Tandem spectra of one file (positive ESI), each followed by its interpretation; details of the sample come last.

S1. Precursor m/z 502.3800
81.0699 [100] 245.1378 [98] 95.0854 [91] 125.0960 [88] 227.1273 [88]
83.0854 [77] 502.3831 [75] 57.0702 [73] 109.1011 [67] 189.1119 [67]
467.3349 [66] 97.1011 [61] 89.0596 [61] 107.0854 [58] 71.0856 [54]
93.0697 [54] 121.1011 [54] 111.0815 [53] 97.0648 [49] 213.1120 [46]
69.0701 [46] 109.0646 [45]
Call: By mass alone: 121.1011 C9H13+, 111.0815 C7H11O+, 109.1011 C8H13+, 107.0854 C8H11+, 97.1011 C7H13+, 95.0854 C7H11+, 93.0697 C7H9+, 89.0596 C4H9O2+, 83.0854 C6H11+, 81.0699 C6H9+, 71.0856 C5H11+, 69.0701 C5H9+, 57.0702 C4H9+. Retention time: 5.5 min.

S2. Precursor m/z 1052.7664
89.0596 [100] [C4H9O2+] 133.0859 [50] [C6H13O3+] 71.0857 [24] [C5H11+] 57.0702 [23] [C4H9+] 87.0440 [21] [C4H7O2+]
85.1011 [18] [C6H13+] 177.1120 [15] [C8H17O4+] 117.0910 [13] [C6H13O2+] 73.0649 [10] [C4H9O+] 447.3450 [8] [C28H47O4+]
97.1010 [8] [C7H13+] 83.0856 [5] [C6H11+] 131.0717 [5] 90.0638 [4]
Call: [M+NH4]+ of C52H106O19; a weak lead is CCCCCCCCCCCCCCCCOCCOCCOCCOCCOCCOCCOCCOCCOCCOCCOCCOCCOCCOCCOCCOCCOCCOCCO or something close to it. Class: Organooxygen compounds. Retention time: 5.8 min.
Candidates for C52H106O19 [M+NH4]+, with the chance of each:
CCCCCCCCCCCCCCCCOCCOCCOCCOCCOCCOCCOCCOCCOCCOCCOCCOCCOCCOCCOCCOCCOCCOCCO (0.66)
something else (0.34)

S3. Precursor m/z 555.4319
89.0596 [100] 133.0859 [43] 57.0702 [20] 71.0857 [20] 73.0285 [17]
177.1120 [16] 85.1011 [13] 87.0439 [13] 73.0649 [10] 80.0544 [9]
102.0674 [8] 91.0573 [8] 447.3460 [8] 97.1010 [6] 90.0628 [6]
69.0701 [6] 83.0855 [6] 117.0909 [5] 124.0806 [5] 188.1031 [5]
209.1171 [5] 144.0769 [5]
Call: By mass alone: 97.1010 C7H13+, 89.0596 C4H9O2+, 87.0439 C4H7O2+, 85.1011 C6H13+, 83.0855 C6H11+, 73.0285 C3H5O2+, 71.0857 C5H11+, 69.0701 C5H9+, 57.0702 C4H9+. Retention time: 5.6 min.

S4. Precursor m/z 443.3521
443.3515 [100] [C29H47O3+ precursor] 81.0698 [10] [C6H9+] 69.0701 [7] [C5H9+] 95.0853 [7] [C7H11+] 71.0856 [7] [C5H11+]
57.0703 [7] [C4H9+] 133.1011 [7] [C10H13+] 407.3298 [6] [C29H43O+ (loss of 2 H2O)] 83.0854 [6] [C6H11+] 425.3408 [6] [C29H45O2+ (loss of H2O)]
97.1011 [5] [C7H13+] 109.1010 [5] [C8H13+] 183.1166 [5] [C14H15+] 285.1844 [5] [C19H25O2+ (loss of C10H22O)] 191.1064 [4] [C12H15O2+]
147.1168 [4] [C11H15+] 107.0854 [4] [C8H11+] 299.2566 [4] [C18H35O3+ (loss of C11H12)] 85.1011 [4] [C6H13+] 173.0959 [4] [C12H13O+]
145.1010 [4] [C11H13+] 127.0753 [4] [C7H11O2+]
Call: Composition C29H47O3+; not identified further. This scan alone may not settle the call. Retention time: 5.6 min.

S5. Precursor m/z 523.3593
523.3602 [100] [C28H52NaO7+ precursor] 211.0939 [14] [C9H16NaO4+] 89.0596 [6] 267.1197 [3] [C12H20NaO5+] 313.2720 [3] [C19H37O3+]
133.0859 [3] 71.0856 [2] [C5H11+] 57.0703 [2] [C4H9+] 212.0976 [1] 85.1011 [1] [C6H13+]
95.0864 [1] [C7H11+] 177.1146 [1] 102.0684 [1] 109.1023 [1] [C8H13+] 83.0862 [1] [C6H11+]
80.0551 [1] 97.1020 [1] [C7H13+] 73.0293 [1] [C3H5O2+] 81.0705 [1] [C6H9+] 87.0449 [1] [C4H7O2+]
Call: Best ion formula, uncertain: C28H52NaO7+. Retention time: 5.7 min.

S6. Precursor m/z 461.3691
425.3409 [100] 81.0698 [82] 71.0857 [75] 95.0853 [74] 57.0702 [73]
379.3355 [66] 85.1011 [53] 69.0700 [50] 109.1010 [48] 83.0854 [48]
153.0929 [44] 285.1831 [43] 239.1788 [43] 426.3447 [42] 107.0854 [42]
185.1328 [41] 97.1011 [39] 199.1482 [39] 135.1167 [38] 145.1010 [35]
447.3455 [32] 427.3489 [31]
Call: By mass alone: 145.1010 C11H13+, 135.1167 C10H15+, 109.1010 C8H13+, 107.0854 C8H11+, 97.1011 C7H13+, 95.0853 C7H11+, 85.1011 C6H13+, 83.0854 C6H11+, 81.0698 C6H9+, 71.0857 C5H11+, 69.0700 C5H9+, 57.0702 C4H9+. Retention time: 5.6 min.

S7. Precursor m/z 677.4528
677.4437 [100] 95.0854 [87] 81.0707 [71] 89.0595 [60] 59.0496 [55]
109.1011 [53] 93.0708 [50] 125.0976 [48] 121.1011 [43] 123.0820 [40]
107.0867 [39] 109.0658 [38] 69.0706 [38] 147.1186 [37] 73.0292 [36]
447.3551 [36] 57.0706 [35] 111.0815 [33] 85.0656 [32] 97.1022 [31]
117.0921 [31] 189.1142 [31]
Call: By mass alone: 121.1011 C9H13+, 117.0921 C6H13O2+, 111.0815 C7H11O+, 109.1011 C8H13+, 109.0658 C7H9O+, 107.0867 C8H11+, 97.1022 C7H13+, 95.0854 C7H11+, 93.0708 C7H9+, 89.0595 C4H9O2+, 85.0656 C5H9O+, 81.0707 C6H9+, 73.0292 C3H5O2+, 69.0706 C5H9+, 59.0496 C3H7O+, 57.0706 C4H9+. Retention time: 5.6 min.

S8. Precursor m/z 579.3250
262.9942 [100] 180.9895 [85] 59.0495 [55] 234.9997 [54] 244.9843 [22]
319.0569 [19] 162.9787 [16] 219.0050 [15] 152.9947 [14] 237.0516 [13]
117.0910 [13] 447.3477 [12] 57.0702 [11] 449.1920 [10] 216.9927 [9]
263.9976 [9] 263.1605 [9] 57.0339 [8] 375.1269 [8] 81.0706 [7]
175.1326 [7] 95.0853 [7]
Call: By mass alone: 95.0853 C7H11+, 81.0706 C6H9+, 59.0495 C3H7O+, 57.0702 C4H9+, 57.0339 C3H5O+. Retention time: 5.6 min.

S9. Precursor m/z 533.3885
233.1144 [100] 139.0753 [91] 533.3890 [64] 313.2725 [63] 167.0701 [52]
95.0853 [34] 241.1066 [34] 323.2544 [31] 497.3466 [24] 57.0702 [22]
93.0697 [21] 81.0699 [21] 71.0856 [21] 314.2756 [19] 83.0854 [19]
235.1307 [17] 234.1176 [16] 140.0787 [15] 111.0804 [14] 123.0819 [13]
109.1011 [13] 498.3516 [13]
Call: Precursor loses H2O + NH3 to 498.3516. By mass alone: 109.1011 C8H13+, 95.0853 C7H11+, 93.0697 C7H9+, 83.0854 C6H11+, 81.0699 C6H9+, 71.0856 C5H11+, 57.0702 C4H9+. Retention time: 5.6 min.

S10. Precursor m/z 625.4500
95.0853 [100] [C7H11+] 109.1011 [96] [C8H13+] 81.0699 [96] [C6H9+] 183.1016 [85] [C10H15O3+] 107.0854 [85] [C8H11+]
293.1739 [74] [C17H25O4+] 99.0439 [71] [C5H7O2+] 93.0698 [70] [C7H9+] 149.0960 [67] [C10H13O+] 229.1581 [65] [C16H21O+]
121.1011 [64] [C9H13+] 109.0646 [55] [C7H9O+] 125.0960 [54] 137.1325 [51] [C10H17+] 133.1012 [50] [C10H13+]
167.1064 [49] [C10H15O2+] 83.0856 [49] [C6H11+] 153.0909 [48] [C9H13O2+] 165.0908 [47] [C10H13O2+] 195.1017 [46] [C11H15O3+]
123.0803 [45] 119.0855 [43] [C9H11+]
Call: Best ion formula, uncertain: C32H65O11+. Another ion of the same compound would help confirm this. Retention time: 5.6 min.

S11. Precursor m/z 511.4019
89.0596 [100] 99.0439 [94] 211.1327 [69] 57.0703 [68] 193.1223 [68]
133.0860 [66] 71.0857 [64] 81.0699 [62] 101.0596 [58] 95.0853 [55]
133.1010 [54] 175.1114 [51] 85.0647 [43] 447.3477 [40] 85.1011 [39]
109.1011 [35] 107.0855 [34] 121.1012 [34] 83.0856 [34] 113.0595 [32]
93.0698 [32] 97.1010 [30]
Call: By mass alone: 133.1010 C10H13+, 121.1012 C9H13+, 109.1011 C8H13+, 107.0855 C8H11+, 97.1010 C7H13+, 95.0853 C7H11+, 93.0698 C7H9+, 89.0596 C4H9O2+, 85.1011 C6H13+, 83.0856 C6H11+, 81.0699 C6H9+, 71.0857 C5H11+, 57.0703 C4H9+. Candidate ion formulas, none certain: C30H55O6+, score 0.21. Retention time: 5.6 min.

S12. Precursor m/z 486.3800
95.0853 [100] [C7H11+] 81.0699 [97] [C6H9+] 327.2884 [88] [C20H39O3+ (loss of C7H13NO3)] 97.1011 [83] [C7H13+] 125.0597 [83] [C7H9O2+]
69.0700 [82] [C5H9+] 97.0647 [76] [C6H9O+] 83.0855 [73] [C6H11+] 451.3415 [58] [C27H47O5+ (loss of H2O + NH3)] 109.1011 [58] [C8H13+]
71.0857 [51] [C5H11+] 57.0703 [50] [C4H9+] 143.0702 [47] [C7H11O3+] 111.1167 [44] [C8H15+] 93.0699 [40] [C7H9+]
121.1012 [36] [C9H13+] 95.0490 [35] [C6H7O+] 447.3481 [32] 123.1167 [32] [C9H15+] 153.0910 [31] [C9H13O2+]
109.0648 [30] [C7H9O+] 85.1010 [29] [C6H13+]
Call: Best ion formula, uncertain: C27H52NO6+. Retention time: 5.6 min.

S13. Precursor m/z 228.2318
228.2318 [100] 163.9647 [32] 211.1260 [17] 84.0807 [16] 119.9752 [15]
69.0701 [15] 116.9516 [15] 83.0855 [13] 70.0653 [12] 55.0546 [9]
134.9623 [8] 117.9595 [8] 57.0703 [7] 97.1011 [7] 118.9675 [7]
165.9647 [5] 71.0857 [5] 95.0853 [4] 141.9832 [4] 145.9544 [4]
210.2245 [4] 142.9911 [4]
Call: C14H30NO+; most likely C14H29NO as [M+H]+. No structure assigned. Retention time: 5.6 min.

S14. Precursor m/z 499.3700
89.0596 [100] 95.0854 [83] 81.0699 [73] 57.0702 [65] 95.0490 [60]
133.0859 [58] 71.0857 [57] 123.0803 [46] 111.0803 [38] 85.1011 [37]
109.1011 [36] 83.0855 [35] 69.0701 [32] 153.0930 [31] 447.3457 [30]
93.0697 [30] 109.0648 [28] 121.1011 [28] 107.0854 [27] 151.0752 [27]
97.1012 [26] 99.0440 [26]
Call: By mass alone: 121.1011 C9H13+, 109.1011 C8H13+, 107.0854 C8H11+, 97.1012 C7H13+, 95.0854 C7H11+, 93.0697 C7H9+, 89.0596 C4H9O2+, 85.1011 C6H13+, 83.0855 C6H11+, 81.0699 C6H9+, 71.0857 C5H11+, 69.0701 C5H9+, 57.0702 C4H9+. Retention time: 5.6 min.

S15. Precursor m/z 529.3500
319.2234 [100] [C18H32NaO3+] 529.3507 [82] [C30H50NaO6+ precursor] 233.1144 [40] [C12H18NaO3+] 81.0699 [28] [C6H9+] 95.0853 [25] [C7H11+]
109.1010 [21] [C8H13+] 320.2262 [20] 71.0857 [19] [C5H11+] 73.0285 [18] [C3H5O2+] 89.0596 [17]
99.0439 [17] [C5H7O2+] 125.0960 [17] 107.0855 [16] [C8H11+] 57.0702 [15] [C4H9+] 121.1009 [14] [C9H13+]
93.0697 [14] [C7H9+] 101.0596 [13] [C5H9O2+] 97.1012 [13] [C7H13+] 85.0648 [12] [C5H9O+] 121.0661 [12]
165.0908 [12] [C10H13O2+] 119.0854 [12] [C9H11+]
Call: C30H50NaO6+; most likely C30H50O6 as [M+Na]+. No structure assigned. Retention time: 5.6 min.

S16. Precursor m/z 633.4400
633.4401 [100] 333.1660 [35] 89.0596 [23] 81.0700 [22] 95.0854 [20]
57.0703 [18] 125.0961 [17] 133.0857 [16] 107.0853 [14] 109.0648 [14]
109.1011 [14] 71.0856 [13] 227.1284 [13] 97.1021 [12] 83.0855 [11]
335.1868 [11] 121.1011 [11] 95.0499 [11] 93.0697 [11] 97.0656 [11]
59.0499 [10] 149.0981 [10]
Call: By mass alone: 121.1011 C9H13+, 109.1011 C8H13+, 107.0853 C8H11+, 97.1021 C7H13+, 97.0656 C6H9O+, 95.0854 C7H11+, 95.0499 C6H7O+, 93.0697 C7H9+, 89.0596 C4H9O2+, 83.0855 C6H11+, 81.0700 C6H9+, 71.0856 C5H11+, 59.0499 C3H7O+, 57.0703 C4H9+. Candidate ion formulas, none certain: C37H61O8+, score 0.12. Retention time: 5.6 min.

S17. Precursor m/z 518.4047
227.1274 [100] [C12H19O4+] 125.0960 [57] 313.2724 [56] [C19H37O3+] 245.1377 [55] [C12H21O5+] 483.3677 [54] [C28H51O6+ (loss of H2O + NH3)]
189.1120 [50] [C9H17O4+] 97.1010 [44] [C7H13+] 484.3712 [20] 57.0703 [18] [C4H9+] 71.0857 [17] [C5H11+]
83.0855 [16] [C6H11+] 95.0854 [15] [C7H11+] 228.1307 [15] 314.2756 [14] 171.1013 [13] [C9H15O3+]
81.0699 [12] [C6H9+] 85.1011 [12] [C6H13+] 107.0853 [12] [C8H11+] 67.0545 [10] [C5H7+] 109.1012 [9] [C8H13+]
55.0546 [7] [C4H7+] 246.1409 [7]
Call: Best ion formula, uncertain: C28H56NO7+. Retention time: 5.7 min.

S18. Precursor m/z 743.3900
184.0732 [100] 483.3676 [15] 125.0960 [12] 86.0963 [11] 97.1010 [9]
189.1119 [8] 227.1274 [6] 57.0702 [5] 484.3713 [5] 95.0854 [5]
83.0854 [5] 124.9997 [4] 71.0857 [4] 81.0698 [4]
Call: By mass alone: 97.1010 C7H13+, 95.0854 C7H11+, 86.0963 C5H12N+, 57.0702 C4H9+. Retention time: 5.6 min.

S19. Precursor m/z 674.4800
59.0495 [100] [C3H7O+] 73.0285 [61] [C3H5O2+] 89.0596 [57] 133.0859 [46] 102.0675 [42]
124.0807 [38] 125.0960 [35] 81.0699 [35] [C6H9+] 95.0854 [34] [C7H11+] 109.1012 [31] [C8H13+]
227.1276 [30] [C12H19O4+] 146.0938 [30] 87.0440 [29] [C4H7O2+] 80.0544 [26] 447.3463 [25]
93.0707 [24] [C7H9+] 117.0908 [24] [C6H13O2+] 57.0702 [24] [C4H9+] 97.1011 [24] [C7H13+] 168.1090 [23]
83.0854 [23] [C6H11+] 95.0490 [21] [C6H7O+]
Call: Best ion formula, uncertain: C36H68NO10+. Retention time: 5.6 min.

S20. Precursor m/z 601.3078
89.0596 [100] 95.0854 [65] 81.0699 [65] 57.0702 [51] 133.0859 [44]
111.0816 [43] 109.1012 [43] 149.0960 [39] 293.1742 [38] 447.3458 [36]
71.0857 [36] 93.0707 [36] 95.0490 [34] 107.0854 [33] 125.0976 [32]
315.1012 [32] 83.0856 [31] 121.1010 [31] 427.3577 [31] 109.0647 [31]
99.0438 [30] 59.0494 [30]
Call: By mass alone: 121.1010 C9H13+, 111.0816 C7H11O+, 109.1012 C8H13+, 107.0854 C8H11+, 95.0854 C7H11+, 93.0707 C7H9+, 89.0596 C4H9O2+, 83.0856 C6H11+, 81.0699 C6H9+, 71.0857 C5H11+, 59.0494 C3H7O+, 57.0702 C4H9+. Retention time: 5.6 min.

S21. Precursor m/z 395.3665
395.3669 [100] [C29H47+ precursor] 81.0699 [82] [C6H9+] 145.1011 [75] [C11H13+] 159.1166 [61] [C12H15+] 133.1011 [49] [C10H13+]
147.1167 [48] [C11H15+] 95.0854 [46] [C7H11+] 57.0703 [36] [C4H9+] 71.0857 [36] [C5H11+] 69.0701 [31] [C5H9+]
109.1011 [31] [C8H13+] 85.1011 [28] [C6H13+] 107.0855 [26] [C8H11+] 97.1011 [26] [C7H13+] 83.0855 [24] [C6H11+]
93.0698 [23] [C7H9+] 173.1326 [23] [C13H17+] 105.0698 [22] [C8H9+] 121.1010 [21] [C9H13+] 131.0855 [19] [C10H11+]
123.1168 [18] [C9H15+] 161.1324 [17] [C12H17+]
Call: C29H47+; most likely C29H50O2 as [M+H-2H2O]+. No structure assigned. Class: Steroids and steroid derivatives. Retention time: 5.6 min.

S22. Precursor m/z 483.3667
125.0960 [100] 483.3684 [91] [C28H51O6+ precursor] 97.1010 [87] [C7H13+] 189.1121 [78] [C9H17O4+] 83.0855 [50] [C6H11+]
57.0703 [48] [C4H9+] 95.0854 [42] [C7H11+] 71.0857 [42] [C5H11+] 81.0699 [37] [C6H9+] 227.1273 [31] [C12H19O4+]
107.0855 [28] [C8H11+] 109.1011 [27] [C8H13+] 85.1011 [27] [C6H13+] 55.0546 [23] [C4H7+] 67.0545 [22] [C5H7+]
69.0701 [18] [C5H9+] 123.1167 [15] [C9H15+] 447.3465 [14] [C28H47O4+ (loss of 2 H2O)] 171.1012 [13] [C9H15O3+] 153.0912 [10] [C9H13O2+]
239.2362 [10] [C16H31O+] 93.0699 [9] [C7H9+]
Call: Best ion formula, uncertain: C28H51O6+. Possibly formed in the source. Retention time: 5.7 min.

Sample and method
Species: Homo sapiens
MS platform: Q Exactive
Preparation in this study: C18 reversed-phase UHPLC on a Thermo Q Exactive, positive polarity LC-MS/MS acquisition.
Method: C18 RP-UHPLC, positive mode, Q Exactive
Material: feces
Data set: ONR HumanStudy
Tags: Sleep
MassIVE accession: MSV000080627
